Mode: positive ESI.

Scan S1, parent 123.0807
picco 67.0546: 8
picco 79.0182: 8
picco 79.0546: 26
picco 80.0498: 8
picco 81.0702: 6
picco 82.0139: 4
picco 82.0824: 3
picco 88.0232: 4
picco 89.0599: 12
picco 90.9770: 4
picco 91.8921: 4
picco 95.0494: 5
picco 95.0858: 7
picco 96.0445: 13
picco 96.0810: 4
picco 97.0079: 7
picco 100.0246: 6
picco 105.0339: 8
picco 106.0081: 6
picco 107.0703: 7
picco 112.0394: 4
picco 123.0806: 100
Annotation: The ion is C8H11O+. Possibly formed in the source. Retention 1.6 min.

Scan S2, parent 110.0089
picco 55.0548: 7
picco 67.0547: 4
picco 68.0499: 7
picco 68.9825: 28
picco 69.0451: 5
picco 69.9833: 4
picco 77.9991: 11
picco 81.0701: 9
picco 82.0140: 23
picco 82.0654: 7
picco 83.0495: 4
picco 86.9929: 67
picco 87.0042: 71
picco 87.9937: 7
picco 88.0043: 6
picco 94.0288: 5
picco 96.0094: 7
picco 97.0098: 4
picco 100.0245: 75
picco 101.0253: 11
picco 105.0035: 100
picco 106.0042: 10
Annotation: Reads as magnesium adduct ion (MgC3H4NO2+). Retention 1.6 min.

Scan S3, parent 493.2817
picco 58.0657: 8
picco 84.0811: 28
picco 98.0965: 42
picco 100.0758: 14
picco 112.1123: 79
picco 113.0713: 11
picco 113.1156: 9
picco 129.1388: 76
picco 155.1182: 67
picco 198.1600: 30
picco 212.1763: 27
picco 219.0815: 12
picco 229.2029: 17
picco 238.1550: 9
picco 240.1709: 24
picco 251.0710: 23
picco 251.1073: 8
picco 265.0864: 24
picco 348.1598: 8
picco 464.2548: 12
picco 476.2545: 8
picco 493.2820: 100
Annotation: [M+H]+ of C28H36N4O4; a weak lead is O=C1C2c3cc(ccc3OC2c2ccc(O)cc2)C2CC(O)=NCCCN1CCCCNCCCN2 or something close to it. Retention 1.6 min.
Peaks: 493.2820 = C28H37N4O4+ precursor | 476.2545 = C28H34N3O4+ loss of NH3 | 464.2548 = C27H34N3O4+ loss of CH3N | 348.1598 = C22H22NO3+ loss of C6H15N3O | 265.0864 = C17H13O3+ | 251.1073 = C17H15O2+ | 251.0710 = C16H11O3+ | 240.1709 = C12H22N3O2+ | 238.1550 = C12H20N3O2+ | 229.2029 = C11H25N4O+ | 219.0815 = C16H11O+ | 212.1763 = C11H22N3O+ | 198.1600 = C10H20N3O+ | 155.1182 = C8H15N2O+ | 129.1388 = C7H17N2+ | 113.0713 = C5H9N2O+ | 112.1123 = C7H14N+ | 100.0758 = C5H10NO+ | 98.0965 = C6H12N+ | 84.0811 = C5H10N+ | 58.0657 = C3H8N+
Candidates for C28H36N4O4 [M+H]+, with the chance of each: 0.42 O=C1C2c3cc(ccc3OC2c2ccc(O)cc2)C2CC(O)=NCCCN1CCCCNCCCN2 | 0.13 O=C1CC2NCCCNCCCCN(CCCN1)C(=O)C1c3c(cccc32)OC1c1ccc(O)cc1 | 0.06 O=C1CC2NCCCNCCCCN(CCCN1)C(=O)C=Cc1ccc(O)c(c1)Oc1ccc2cc1 | 0.39 none of these

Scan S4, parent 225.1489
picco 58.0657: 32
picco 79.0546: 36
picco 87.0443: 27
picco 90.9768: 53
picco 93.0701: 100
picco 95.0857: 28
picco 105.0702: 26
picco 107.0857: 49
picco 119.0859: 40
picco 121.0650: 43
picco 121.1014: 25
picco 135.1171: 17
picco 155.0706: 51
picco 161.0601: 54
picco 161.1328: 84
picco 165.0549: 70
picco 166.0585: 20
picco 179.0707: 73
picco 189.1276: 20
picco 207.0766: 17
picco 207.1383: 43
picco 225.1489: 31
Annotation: Likely formula C13H20O3 ([M+H]+, ion C13H21O3+). Retention 1.6 min.
Peaks: 225.1489 = C13H21O3+ precursor | 207.1383 = C13H19O2+ loss of H2O | 189.1276 = C13H17O+ loss of 2 H2O | 161.1328 = C12H17+ loss of CH2O2 + H2O | 155.0706 = C8H11O3+ loss of C5H10 | 135.1171 = C10H15+ loss of C3H6O3 | 121.0650 = C8H9O+ loss of C5H12O2 | 119.0859 = C9H11+ loss of C4H10O3 | 107.0857 = C8H11+ loss of C5H10O3 | 105.0702 = C8H9+ loss of C5H12O3 | 95.0857 = C7H11+ loss of C6H10O3 | 93.0701 = C7H9+ loss of C6H12O3 | 87.0443 = C4H7O2+ loss of C9H14O | 79.0546 = C6H7+ loss of C7H14O3

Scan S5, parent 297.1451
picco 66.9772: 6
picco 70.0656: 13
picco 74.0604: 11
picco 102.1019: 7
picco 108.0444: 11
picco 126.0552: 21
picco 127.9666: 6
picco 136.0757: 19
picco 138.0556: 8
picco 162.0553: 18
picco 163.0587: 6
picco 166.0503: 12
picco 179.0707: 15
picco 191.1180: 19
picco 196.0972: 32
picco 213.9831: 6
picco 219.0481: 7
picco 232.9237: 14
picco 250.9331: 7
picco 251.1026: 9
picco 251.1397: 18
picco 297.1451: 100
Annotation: Ion formula probably C14H21N2O5+. Retention 1.5 min.
Peaks: 297.1451 = C14H21N2O5+ precursor | 251.1397 = C13H19N2O3+ loss of CH2O2 | 251.1026 = C12H15N2O4+ loss of C2H6O | 196.0972 = C10H14NO3+ loss of C4H7NO2 | 191.1180 = C11H15N2O+ loss of C3H6O4 | 179.0707 = C10H11O3+ loss of C4H10N2O2 | 166.0503 = C8H8NO3+ loss of C6H13NO2 | 162.0553 = C9H8NO2+ loss of C5H13NO3 | 138.0556 = C7H8NO2+ loss of C7H13NO3 | 136.0757 = C8H10NO+ loss of C6H11NO4 | 126.0552 = C6H8NO2+ loss of C8H13NO3 | 108.0444 = C6H6NO+ loss of C8H15NO4 | 74.0604 = C3H8NO+ | 70.0656 = C4H8N+

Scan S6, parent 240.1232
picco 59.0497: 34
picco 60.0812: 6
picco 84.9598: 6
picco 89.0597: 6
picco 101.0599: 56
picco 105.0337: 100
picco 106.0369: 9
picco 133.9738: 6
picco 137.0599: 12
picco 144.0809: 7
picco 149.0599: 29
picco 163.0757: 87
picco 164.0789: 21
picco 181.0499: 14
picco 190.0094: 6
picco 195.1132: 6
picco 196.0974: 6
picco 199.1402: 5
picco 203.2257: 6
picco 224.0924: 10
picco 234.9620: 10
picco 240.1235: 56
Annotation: Ion formula probably C12H18NO4+. A better scan would help confirm this. Retention 1.5 min.
Peaks: 240.1235 = C12H18NO4+ precursor | 224.0924 = C11H14NO4+ loss of CH4 | 196.0974 = C10H14NO3+ loss of C2H4O | 181.0499 = C9H9O4+ loss of C3H9N | 163.0757 = C10H11O2+ loss of C2H7NO2 | 149.0599 = C9H9O2+ loss of C3H9NO2 | 144.0809 = C10H10N+ loss of C2H8O4 | 137.0599 = C8H9O2+ loss of C4H9NO2 | 105.0337 = C7H5O+ loss of C5H13NO3 | 101.0599 = C5H9O2+ loss of C7H9NO2 | 89.0597 = C4H9O2+ loss of C8H9NO2 | 60.0812 = C3H10N+ loss of C9H8O4 | 59.0497 = C3H7O+ loss of C9H11NO3

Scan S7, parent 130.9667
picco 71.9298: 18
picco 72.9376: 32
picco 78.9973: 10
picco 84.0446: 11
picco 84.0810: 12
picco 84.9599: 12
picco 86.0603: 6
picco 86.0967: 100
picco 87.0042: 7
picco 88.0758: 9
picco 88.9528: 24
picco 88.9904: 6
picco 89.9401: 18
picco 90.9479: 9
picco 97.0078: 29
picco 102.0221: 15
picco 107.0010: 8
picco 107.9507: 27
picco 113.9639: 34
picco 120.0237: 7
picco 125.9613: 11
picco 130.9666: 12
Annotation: Reads as iron adduct ion (FeC2H5NO2+). Retention 1.6 min.

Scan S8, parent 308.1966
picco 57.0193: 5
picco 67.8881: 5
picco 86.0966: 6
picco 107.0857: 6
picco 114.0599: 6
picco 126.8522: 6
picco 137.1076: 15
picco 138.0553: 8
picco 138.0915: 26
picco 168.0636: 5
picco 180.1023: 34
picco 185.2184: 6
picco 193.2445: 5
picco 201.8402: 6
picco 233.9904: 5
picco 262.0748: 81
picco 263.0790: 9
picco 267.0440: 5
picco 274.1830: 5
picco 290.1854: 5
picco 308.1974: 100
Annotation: Ion formula probably C16H26N3O3+. A better scan would help confirm this. Retention 1.6 min.

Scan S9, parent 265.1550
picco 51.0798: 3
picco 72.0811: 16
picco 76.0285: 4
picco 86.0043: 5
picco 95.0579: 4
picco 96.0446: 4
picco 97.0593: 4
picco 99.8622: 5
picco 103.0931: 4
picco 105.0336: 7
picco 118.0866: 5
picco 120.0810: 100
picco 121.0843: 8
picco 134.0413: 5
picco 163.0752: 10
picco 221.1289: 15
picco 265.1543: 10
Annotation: Likely Phenylalanylvaline, CC(C)C(NC(=O)C(N)Cc1ccccc1)C(=O)O or a close isomer (C14H20N2O3, [M+H]+). Retention 1.6 min.
Peaks: 265.1543 = C14H21N2O3+ precursor | 221.1289 = C12H17N2O2+ loss of C2H4O | 163.0752 = C10H11O2+ loss of C4H10N2O | 120.0810 = C8H10N+ loss of C6H11NO3 | 118.0866 = C5H12NO2+ loss of C9H9NO | 105.0336 = C7H5O+ loss of C7H16N2O2 | 96.0446 = C5H6NO+ loss of C9H15NO2 | 72.0811 = C4H10N+ loss of C10H11NO3
Candidates for C14H20N2O3 [M+H]+, with the chance of each: 0.75 Phenylalanylvaline, CC(C)C(NC(=O)C(N)Cc1ccccc1)C(=O)O | 0.25 none of these

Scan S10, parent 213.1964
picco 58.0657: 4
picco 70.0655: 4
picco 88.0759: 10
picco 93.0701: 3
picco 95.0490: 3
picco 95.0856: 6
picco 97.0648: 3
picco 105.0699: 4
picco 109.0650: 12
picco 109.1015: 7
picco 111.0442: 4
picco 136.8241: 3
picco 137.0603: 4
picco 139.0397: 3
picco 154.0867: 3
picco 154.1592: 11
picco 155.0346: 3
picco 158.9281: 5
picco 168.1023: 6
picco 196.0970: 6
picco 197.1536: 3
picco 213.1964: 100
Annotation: Ion formula probably C12H25N2O+. Retention 1.6 min.
Peaks: 213.1964 = C12H25N2O+ precursor | 154.1592 = C10H20N+ loss of C2H5NO | 109.1015 = C8H13+ loss of C4H12N2O | 109.0650 = C7H9O+ loss of C5H16N2 | 105.0699 = C8H9+ loss of C4H16N2O | 97.0648 = C6H9O+ loss of C6H16N2 | 95.0856 = C7H11+ loss of C5H14N2O | 95.0490 = C6H7O+ loss of C6H18N2 | 93.0701 = C7H9+ loss of C5H16N2O | 88.0759 = C4H10NO+ loss of C8H15N | 70.0655 = C4H8N+ loss of C8H17NO | 58.0657 = C3H8N+ loss of C9H17NO

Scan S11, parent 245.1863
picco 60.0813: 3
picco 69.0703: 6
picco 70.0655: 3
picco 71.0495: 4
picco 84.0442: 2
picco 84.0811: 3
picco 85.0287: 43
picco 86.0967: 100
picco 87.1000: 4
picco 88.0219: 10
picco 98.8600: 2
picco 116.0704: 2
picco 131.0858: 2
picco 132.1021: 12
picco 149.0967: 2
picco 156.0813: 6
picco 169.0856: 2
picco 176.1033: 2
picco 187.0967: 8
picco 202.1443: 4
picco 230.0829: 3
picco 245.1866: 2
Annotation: [M+H]+ of C12H24N2O3; a weak lead is Leucylleucine, CC(C)CC(N)C(=O)NC(CC(C)C)C(=O)O or something close to it. Retention 1.6 min.
Peaks: 245.1866 = C12H25N2O3+ precursor | 132.1021 = C6H14NO2+ loss of C6H11NO | 86.0967 = C5H12N+ loss of C7H13NO3 | 85.0287 = C4H5O2+ loss of C8H20N2O | 71.0495 = C4H7O+ loss of C8H18N2O2 | 69.0703 = C5H9+ loss of C7H16N2O3
Candidates for C12H24N2O3 [M+H]+, with the chance of each: 0.54 Leucylleucine, CC(C)CC(N)C(=O)NC(CC(C)C)C(=O)O | 0.05 H-Leu-Ile-OH, CCC(C)C(NC(=O)C(N)CC(C)C)C(=O)O | 0.04 H-Ile-Leu-OH, CCC(C)C(N)C(=O)NC(CC(C)C)C(=O)O | 0.03 Isoleucylisoleucine, CCC(C)C(N)C(=O)NC(C(=O)O)C(C)CC | 0.34 none of these

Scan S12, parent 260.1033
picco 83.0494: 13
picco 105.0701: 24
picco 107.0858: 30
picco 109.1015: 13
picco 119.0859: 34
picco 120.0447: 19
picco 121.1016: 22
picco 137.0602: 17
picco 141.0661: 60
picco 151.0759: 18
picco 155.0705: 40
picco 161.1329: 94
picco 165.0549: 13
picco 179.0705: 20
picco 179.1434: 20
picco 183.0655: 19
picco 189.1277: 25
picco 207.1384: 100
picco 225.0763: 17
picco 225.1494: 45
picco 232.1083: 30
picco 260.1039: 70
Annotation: The ion is C13H14N3O3+. A better scan would help confirm this. Retention 1.7 min.

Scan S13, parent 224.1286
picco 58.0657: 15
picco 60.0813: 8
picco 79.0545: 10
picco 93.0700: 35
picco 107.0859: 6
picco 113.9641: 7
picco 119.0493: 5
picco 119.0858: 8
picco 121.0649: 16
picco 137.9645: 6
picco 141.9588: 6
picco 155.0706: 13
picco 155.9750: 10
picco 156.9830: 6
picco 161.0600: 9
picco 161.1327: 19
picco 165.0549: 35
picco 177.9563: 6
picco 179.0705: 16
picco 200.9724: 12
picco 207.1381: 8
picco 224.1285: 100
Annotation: Ion formula probably C12H18NO3+. Retention 1.6 min.
Peaks: 224.1285 = C12H18NO3+ precursor | 179.0705 = C10H11O3+ loss of C2H7N | 165.0549 = C9H9O3+ loss of C3H9N | 161.0600 = C10H9O2+ loss of C2H9NO | 155.0706 = C8H11O3+ loss of C4H7N | 121.0649 = C8H9O+ loss of C4H9NO2 | 119.0858 = C9H11+ loss of C3H7NO3 | 119.0493 = C8H7O+ loss of C4H11NO2 | 107.0859 = C8H11+ loss of C4H7NO3 | 93.0700 = C7H9+ loss of C5H9NO3 | 79.0545 = C6H7+ loss of C6H11NO3 | 60.0813 = C3H10N+ loss of C9H8O3 | 58.0657 = C3H8N+ loss of C9H10O3

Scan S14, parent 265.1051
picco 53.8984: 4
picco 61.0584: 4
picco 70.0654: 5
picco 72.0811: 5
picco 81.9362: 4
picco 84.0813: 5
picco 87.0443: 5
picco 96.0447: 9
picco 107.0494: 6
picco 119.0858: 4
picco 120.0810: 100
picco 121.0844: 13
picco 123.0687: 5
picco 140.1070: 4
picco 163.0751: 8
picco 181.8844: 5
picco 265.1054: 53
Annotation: Small ions: 120.0810 C8H10N+, 107.0494 C7H7O+, 96.0447 C5H6NO+, 87.0443 C4H7O2+, 84.0813 C5H10N+, 70.0654 C4H8N+. Retention 1.5 min.

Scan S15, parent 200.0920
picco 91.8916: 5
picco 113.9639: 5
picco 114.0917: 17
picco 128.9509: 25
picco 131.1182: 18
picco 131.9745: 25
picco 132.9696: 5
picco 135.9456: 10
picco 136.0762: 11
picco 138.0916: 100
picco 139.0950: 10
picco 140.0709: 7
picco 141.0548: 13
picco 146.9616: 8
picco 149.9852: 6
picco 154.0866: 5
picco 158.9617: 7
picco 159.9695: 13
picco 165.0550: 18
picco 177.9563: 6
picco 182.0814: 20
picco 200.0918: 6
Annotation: The ion is C9H14NO4+. A better scan would help confirm this. Retention 1.5 min.
Peaks: 200.0918 = C9H14NO4+ precursor | 182.0814 = C9H12NO3+ loss of H2O | 165.0550 = C9H9O3+ loss of H2O + NH3 | 154.0866 = C8H12NO2+ loss of CH2O2 | 141.0548 = C7H9O3+ loss of C2H5NO | 140.0709 = C7H10NO2+ loss of C2H4O2 | 138.0916 = C8H12NO+ loss of CH2O3 | 136.0762 = C8H10NO+ loss of CH2O2 + H2O | 114.0917 = C6H12NO+ loss of C3H2O3

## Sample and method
Sample origin: Mus musculus
Mass spectrometer: Q Exactive
Preparation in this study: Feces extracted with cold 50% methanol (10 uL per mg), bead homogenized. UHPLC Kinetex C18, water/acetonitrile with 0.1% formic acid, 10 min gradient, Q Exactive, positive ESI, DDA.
Method: C18 positive mode DDA Q Exactive
Material: feces
Study: Maternal Infant Mouse Antibiotics
Keywords: antibiotics, milk
